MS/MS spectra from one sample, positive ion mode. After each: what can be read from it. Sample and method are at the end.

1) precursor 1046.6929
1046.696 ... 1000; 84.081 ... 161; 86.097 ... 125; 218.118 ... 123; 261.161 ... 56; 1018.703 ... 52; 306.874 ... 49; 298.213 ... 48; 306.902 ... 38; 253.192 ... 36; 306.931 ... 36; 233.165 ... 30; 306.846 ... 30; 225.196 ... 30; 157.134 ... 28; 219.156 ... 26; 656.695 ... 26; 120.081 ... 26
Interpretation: Fragments with one fitting formula: 120.081 C8H10N+, 86.097 C5H12N+, 84.081 C5H10N+. Often a marker: 120.081 (phenylalanine immonium), 86.097 (leucine or isoleucine immonium), 84.081 (lysine or pipecolate immonium); isomers are possible. Elutes at 406 s.

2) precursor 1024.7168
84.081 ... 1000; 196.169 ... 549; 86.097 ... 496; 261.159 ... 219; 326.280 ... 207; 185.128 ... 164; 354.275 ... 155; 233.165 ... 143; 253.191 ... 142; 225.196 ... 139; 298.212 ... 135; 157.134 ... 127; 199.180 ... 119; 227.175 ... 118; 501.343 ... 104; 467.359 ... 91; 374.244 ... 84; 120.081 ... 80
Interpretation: Fragments with one fitting formula: 157.134 C8H17N2O+, 120.081 C8H10N+, 86.097 C5H12N+, 84.081 C5H10N+. Often a marker: 86.097 (leucine or isoleucine immonium), 84.081 (lysine or pipecolate immonium); isomers are possible. Elutes at 407 s.

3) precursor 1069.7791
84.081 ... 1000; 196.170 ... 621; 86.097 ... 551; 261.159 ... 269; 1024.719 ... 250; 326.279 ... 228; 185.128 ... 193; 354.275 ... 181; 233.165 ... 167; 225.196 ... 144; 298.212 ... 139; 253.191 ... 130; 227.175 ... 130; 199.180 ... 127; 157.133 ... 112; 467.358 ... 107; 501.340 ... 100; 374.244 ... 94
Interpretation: Losses from the precursor: C2H7N to 1024.719. Fragments with one fitting formula: 157.133 C8H17N2O+, 86.097 C5H12N+, 84.081 C5H10N+. Often a marker: 86.097 (leucine or isoleucine immonium), 84.081 (lysine or pipecolate immonium); isomers are possible. Elutes at 409 s.

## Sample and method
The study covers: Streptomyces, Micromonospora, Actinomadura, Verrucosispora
Acquired on: Q Exactive
Sample: material: bacterial culture crude extract; strain: PTE-040; extract: ethyl acetate; medium: medium A1; time: 7 days; method: Q Exactive, C18, positive mode
Study: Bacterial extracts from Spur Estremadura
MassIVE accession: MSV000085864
